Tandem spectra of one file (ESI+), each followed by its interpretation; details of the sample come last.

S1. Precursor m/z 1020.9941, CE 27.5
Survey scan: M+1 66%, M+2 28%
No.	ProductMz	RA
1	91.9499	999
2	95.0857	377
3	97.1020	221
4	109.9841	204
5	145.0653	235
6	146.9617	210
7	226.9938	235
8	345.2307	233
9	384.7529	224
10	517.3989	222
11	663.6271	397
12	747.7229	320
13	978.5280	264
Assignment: Low-mass fragments fit 97.1020 C7H13+, 95.0857 C7H11+. Observed at 1396 s.

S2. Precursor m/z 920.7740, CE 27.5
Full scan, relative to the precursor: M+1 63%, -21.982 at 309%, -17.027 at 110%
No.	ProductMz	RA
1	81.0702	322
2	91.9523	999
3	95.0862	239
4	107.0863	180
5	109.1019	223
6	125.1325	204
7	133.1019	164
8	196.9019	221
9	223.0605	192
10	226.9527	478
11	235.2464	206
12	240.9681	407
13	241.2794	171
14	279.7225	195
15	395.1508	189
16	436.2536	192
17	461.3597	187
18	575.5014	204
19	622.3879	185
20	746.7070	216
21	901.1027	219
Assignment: Ion formula probably C59H102NO6+. Much of the strong signal is not assigned to this ion. Observed at 1375 s.

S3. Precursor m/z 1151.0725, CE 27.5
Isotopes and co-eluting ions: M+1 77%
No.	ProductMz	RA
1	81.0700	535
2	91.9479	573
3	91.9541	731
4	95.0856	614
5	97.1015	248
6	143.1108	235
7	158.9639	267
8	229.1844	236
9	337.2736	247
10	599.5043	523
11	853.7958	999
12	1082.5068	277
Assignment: Low-mass fragments fit 97.1015 C7H13+, 95.0856 C7H11+, 81.0700 C6H9+. Observed at 1391 s.

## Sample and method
Species: Mus musculus
MS platform: Thermo Q Exactive Orbitrap
Material: blood plasma
Medium: control diet
Treatment: vehicle
Sample metadata: diet: ctrl; sample source: Plasma; chromatography: Reversed phase; Thermo Acclaim C30 (150 x 2.1mm,3um)
Data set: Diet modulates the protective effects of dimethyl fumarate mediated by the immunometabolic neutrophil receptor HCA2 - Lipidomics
